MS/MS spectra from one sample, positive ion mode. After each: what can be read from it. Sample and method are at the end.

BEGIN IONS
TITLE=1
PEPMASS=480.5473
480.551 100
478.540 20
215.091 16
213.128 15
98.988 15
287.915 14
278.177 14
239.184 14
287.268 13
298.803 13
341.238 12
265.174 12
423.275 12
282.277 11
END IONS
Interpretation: Tentative composition C33H70N+. A better scan would help confirm this. Some main peaks are unassigned, so the spectrum may be mixed. Retention 574 s.

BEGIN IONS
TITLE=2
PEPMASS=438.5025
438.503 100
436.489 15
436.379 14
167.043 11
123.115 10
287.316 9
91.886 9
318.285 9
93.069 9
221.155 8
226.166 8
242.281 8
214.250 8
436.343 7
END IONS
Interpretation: Tentative composition C30H64N+. A better scan would help confirm this. Retention 585 s.

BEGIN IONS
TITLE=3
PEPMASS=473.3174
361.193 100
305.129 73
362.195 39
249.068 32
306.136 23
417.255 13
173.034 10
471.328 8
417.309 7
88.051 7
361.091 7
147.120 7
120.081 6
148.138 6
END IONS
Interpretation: Ion C29H46O3P+, likely [M+H]+ of C29H45O3P; structure open. Retention 586 s.
Chance of each structure for C29H45O3P [M+H]+: CC(C)(C)c1ccc(OP(C)(=O)Oc2ccc(C(C)(C)C)cc2C(C)(C)C)c(C(C)(C)C)c1 0.25 | bis(2,4-ditert-butylphenyl) methyl phosphite, COP(Oc1ccc(C(C)(C)C)cc1C(C)(C)C)Oc1ccc(C(C)(C)C)cc1C(C)(C)C 0.14 | Cc1cc(C(C)(C)C)c(OP(O)Oc2ccc(C(C)(C)C)cc2C(C)(C)C)c(C(C)(C)C)c1 0.11 | none of these 0.50
Peaks: 249.068 C13H14O3P+ | 305.129 C17H22O3P+ | 361.193 C21H30O3P+ | 417.255 C25H38O3P+

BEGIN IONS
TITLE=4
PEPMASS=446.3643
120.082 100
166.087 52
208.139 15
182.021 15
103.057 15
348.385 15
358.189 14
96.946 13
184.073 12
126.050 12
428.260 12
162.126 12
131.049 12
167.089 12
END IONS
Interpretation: Ion C28H48NO3+, likely [M+H]+ of C28H47NO3; structure open. Retention 590 s.
Chance of each structure for C28H47NO3 [M+H]+: 2-(nonadecanoylamino)-3-phenylpropanoic acid, CCCCCCCCCCCCCCCCCCC(=O)NC(Cc1ccccc1)C(=O)O (in silico) 0.08 | methyl (2S)-2-(octadecanoylamino)-3-phenylpropanoate, CCCCCCCCCCCCCCCCCC(=O)NC(Cc1ccccc1)C(=O)OC (in silico) 0.03 | none of these 0.89
Peaks: 120.082 C8H10N+ | 131.049 C9H7O+ | 166.087 C9H12NO2+

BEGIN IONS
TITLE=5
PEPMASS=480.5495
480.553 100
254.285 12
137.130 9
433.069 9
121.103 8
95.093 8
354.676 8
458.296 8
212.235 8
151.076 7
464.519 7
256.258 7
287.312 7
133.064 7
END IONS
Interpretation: Tentative composition C33H70N+. A better scan would help confirm this. Retention 606 s.

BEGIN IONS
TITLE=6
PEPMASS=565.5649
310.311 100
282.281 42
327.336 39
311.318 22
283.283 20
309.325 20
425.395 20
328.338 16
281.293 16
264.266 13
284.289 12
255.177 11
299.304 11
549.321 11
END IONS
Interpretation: Tentatively N-[2-(hexadecanoylamino)ethyl]octadecanamide, CCCCCCCCCCCCCCCCCC(=O)NCCNC(=O)CCCCCCCCCCCCCCC or a related isomer (C36H72N2O2, [M+H]+). A better scan would help confirm this. Retention 607 s.
Chance of each structure for C36H72N2O2 [M+H]+: N-[2-(hexadecanoylamino)ethyl]octadecanamide, CCCCCCCCCCCCCCCCCC(=O)NCCNC(=O)CCCCCCCCCCCCCCC 0.69 | none of these 0.31
Peaks: 281.293 C18H37N2+ | 282.281 C18H36NO+ | 299.304 C18H39N2O+ | 309.325 C20H41N2+ | 310.311 C20H40NO+ | 327.336 C20H43N2O+

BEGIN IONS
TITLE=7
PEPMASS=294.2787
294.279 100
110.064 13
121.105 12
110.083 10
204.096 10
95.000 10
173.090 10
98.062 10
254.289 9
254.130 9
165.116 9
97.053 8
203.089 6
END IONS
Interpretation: Tentative composition C19H36NO+. A better scan would help confirm this. Retention 611 s.

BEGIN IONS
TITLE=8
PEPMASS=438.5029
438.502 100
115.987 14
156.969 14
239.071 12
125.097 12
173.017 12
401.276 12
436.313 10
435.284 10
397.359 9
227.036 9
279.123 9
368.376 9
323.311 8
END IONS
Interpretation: Tentative composition C30H64N+. A better scan would help confirm this. Retention 616 s.

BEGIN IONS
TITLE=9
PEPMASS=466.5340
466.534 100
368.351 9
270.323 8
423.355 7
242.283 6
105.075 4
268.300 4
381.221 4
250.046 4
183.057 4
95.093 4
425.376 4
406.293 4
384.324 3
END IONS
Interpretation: Tentative composition C32H68N+. A better scan would help confirm this. Retention 620 s.

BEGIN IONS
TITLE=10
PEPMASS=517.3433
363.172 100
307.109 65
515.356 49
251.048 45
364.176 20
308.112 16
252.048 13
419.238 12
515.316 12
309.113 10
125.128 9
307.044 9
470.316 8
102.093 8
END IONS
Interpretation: Tentative composition C31H50O4P+. This ion alone may not settle the call. Retention 621 s.
Peaks: 307.109 C16H20O4P+ | 363.172 C20H28O4P+

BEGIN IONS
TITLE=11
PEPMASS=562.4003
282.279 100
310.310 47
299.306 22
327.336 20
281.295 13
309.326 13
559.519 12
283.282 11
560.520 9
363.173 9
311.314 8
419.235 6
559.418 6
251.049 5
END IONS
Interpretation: Tentative composition C33H57NO4P+. Retention 623 s.
Chance of each structure for C33H53O4P [M+NH4]+: bis(2,4-ditert-butylphenyl) pentyl phosphate, CCCCCOP(=O)(Oc1ccc(C(C)(C)C)cc1C(C)(C)C)Oc1ccc(C(C)(C)C)cc1C(C)(C)C 0.12 | none of these 0.88
Peaks: 282.279 C18H36NO+ | 310.310 C20H40NO+ | 363.173 C20H28O4P+ | 419.235 C24H36O4P+

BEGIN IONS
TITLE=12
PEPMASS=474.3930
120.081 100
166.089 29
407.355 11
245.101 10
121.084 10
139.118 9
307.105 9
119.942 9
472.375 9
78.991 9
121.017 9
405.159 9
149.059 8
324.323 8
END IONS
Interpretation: Ion C30H52NO3+, likely [M+H]+ of C30H51NO3; structure open. Retention 624 s.
Peaks: 120.081 C8H10N+ | 149.059 C9H9O2+

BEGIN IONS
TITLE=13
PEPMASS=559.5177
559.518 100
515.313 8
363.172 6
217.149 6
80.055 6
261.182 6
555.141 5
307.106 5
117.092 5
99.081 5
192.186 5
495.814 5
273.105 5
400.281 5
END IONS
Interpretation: Tentative composition C34H68N2NaO2+. This ion alone may not settle the call. Retention 625 s.

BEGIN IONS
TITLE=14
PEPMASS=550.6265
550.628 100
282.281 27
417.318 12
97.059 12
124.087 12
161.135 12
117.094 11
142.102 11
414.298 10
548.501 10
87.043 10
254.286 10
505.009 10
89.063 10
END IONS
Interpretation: Tentative composition C38H80N+. A better scan would help confirm this. Some main peaks are unassigned, so the spectrum may be mixed. Retention 626 s.

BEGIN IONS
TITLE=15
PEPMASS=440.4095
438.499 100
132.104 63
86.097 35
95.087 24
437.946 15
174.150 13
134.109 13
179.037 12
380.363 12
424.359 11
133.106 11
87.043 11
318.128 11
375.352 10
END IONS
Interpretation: Tentative composition C27H54NO3+. Some main peaks are unassigned, so the spectrum may be mixed. Retention 632 s.

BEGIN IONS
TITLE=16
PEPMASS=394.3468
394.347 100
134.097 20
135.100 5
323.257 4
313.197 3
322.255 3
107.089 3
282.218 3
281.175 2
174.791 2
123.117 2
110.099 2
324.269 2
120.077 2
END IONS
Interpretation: Tentatively DODPA, CC(C)(C)CC(C)(C)c1ccc(Nc2ccc(C(C)(C)CC(C)(C)C)cc2)cc1 (C28H43N, [M+H]+). Class: Benzene and substituted derivatives. Retention 632 s.
Chance of each structure for C28H43N [M+H]+: DODPA, CC(C)(C)CC(C)(C)c1ccc(Nc2ccc(C(C)(C)CC(C)(C)C)cc2)cc1 0.63 | none of these 0.37
Peaks: 123.117 C9H15+ | 134.097 C9H12N+ | 322.255 C23H32N+ | 324.269 C23H34N+ | 394.347 C28H44N+ precursor

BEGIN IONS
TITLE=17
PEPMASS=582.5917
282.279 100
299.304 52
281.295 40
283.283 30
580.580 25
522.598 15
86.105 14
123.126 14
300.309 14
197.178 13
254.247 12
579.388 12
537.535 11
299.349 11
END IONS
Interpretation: Tentative composition C36H76N3O2+. This ion alone may not settle the call. Retention 633 s.
Peaks: 254.247 C16H32NO+ | 281.295 C18H37N2+ | 282.279 C18H36NO+ | 299.304 C18H39N2O+ | 537.535 C34H69N2O2+

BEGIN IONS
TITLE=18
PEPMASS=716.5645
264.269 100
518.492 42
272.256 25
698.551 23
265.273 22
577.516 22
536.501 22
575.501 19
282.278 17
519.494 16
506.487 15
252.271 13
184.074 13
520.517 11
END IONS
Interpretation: A weak lead: HexCer 34:1;O3, C40H77NO9, [M+H]+. Retention 637 s.
Peaks: 252.271 C17H34N+ | 264.269 C18H34N+ | 272.256 C16H34NO2+ | 282.278 C18H36NO+ | 518.492 C34H64NO2+ | 536.501 C34H66NO3+ | 575.501 C37H67O4+ | 577.516 C37H69O4+ | 698.551 C40H76NO8+

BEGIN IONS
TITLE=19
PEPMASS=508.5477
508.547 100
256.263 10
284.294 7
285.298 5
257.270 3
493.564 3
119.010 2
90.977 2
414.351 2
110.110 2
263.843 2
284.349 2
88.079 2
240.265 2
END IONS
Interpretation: Tentative composition C34H70NO+. A better scan would help confirm this. Retention 644 s.

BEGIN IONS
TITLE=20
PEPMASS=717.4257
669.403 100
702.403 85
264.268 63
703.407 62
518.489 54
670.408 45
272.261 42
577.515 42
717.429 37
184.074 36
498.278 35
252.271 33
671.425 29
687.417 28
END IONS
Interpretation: Mass differences fit CH2O to 687.417. No confident formula. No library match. Retention 646 s.

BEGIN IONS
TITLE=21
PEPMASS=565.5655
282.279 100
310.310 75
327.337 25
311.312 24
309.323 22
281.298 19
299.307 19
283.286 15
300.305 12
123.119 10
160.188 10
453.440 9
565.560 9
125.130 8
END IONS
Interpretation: Tentatively N-[2-(hexadecanoylamino)ethyl]octadecanamide, CCCCCCCCCCCCCCCCCC(=O)NCCNC(=O)CCCCCCCCCCCCCCC or a related isomer (C36H72N2O2, [M+H]+). A better scan would help confirm this. Retention 647 s.
Chance of each structure for C36H72N2O2 [M+H]+: N-[2-(hexadecanoylamino)ethyl]octadecanamide, CCCCCCCCCCCCCCCCCC(=O)NCCNC(=O)CCCCCCCCCCCCCCC 0.69 | none of these 0.31
Peaks: 282.279 C18H36NO+ | 299.307 C18H39N2O+ | 310.310 C20H40NO+ | 327.337 C20H43N2O+ | 453.440 C28H57N2O2+

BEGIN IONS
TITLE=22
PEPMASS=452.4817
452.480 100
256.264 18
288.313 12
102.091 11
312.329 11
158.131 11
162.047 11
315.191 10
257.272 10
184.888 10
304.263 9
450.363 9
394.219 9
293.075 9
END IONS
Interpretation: Tentative composition C30H62NO+. Retention 649 s.

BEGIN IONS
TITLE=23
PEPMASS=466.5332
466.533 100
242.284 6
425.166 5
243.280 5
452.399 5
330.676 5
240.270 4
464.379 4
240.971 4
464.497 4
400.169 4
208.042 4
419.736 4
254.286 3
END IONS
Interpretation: Tentative composition C32H68N+. A better scan would help confirm this. Retention 651 s.

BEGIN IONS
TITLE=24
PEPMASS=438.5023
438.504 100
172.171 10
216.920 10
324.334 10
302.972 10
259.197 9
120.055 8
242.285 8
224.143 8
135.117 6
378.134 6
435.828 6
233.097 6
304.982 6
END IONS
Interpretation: Tentative composition C30H64N+. A better scan would help confirm this. Retention 654 s.

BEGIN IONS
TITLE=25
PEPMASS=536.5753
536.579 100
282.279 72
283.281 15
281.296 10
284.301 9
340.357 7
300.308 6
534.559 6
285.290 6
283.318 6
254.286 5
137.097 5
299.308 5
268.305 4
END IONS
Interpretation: Tentative composition C36H74NO+. Retention 658 s.
Chance of each structure for C36H73NO [M+H]+: N-octadecyloctadecanamide, CCCCCCCCCCCCCCCCCCNC(=O)CCCCCCCCCCCCCCCCC 0.13 | none of these 0.87
Peaks: 254.286 C17H36N+ | 282.279 C18H36NO+ | 340.357 C22H46NO+ | 536.579 C36H74NO+ precursor

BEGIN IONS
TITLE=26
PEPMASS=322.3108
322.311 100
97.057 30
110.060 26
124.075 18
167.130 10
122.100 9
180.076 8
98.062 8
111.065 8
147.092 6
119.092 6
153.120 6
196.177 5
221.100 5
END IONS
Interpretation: Tentative composition C21H40NO+. Retention 658 s.

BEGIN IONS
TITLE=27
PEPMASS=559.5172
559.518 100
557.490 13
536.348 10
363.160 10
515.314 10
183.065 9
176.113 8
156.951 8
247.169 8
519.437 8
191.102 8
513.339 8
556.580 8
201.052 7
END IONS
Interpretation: Tentative composition C34H68N2NaO2+. This ion alone may not settle the call. Retention 662 s.

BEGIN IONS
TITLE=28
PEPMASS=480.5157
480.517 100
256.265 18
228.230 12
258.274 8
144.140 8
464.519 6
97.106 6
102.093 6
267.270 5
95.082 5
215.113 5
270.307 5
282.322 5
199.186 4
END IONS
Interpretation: Tentative composition C32H66NO+. Retention 674 s.

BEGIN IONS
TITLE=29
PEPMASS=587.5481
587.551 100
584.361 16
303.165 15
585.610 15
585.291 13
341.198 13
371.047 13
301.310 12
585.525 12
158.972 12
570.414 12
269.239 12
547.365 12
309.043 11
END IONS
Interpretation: Tentative composition C36H72N2NaO2+. This ion alone may not settle the call. Some main peaks are unassigned, so the spectrum may be mixed. Retention 681 s.

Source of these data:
Species named by the depositors: Homo sapiens
Mass spectrometer: maXis
Preparation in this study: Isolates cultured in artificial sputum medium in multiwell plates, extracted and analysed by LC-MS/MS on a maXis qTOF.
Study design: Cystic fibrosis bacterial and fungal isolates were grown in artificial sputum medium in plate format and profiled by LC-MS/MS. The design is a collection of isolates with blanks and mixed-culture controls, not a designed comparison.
Medium: artificial sputum medium
Material: culture
Title: CF Strains ASM Media
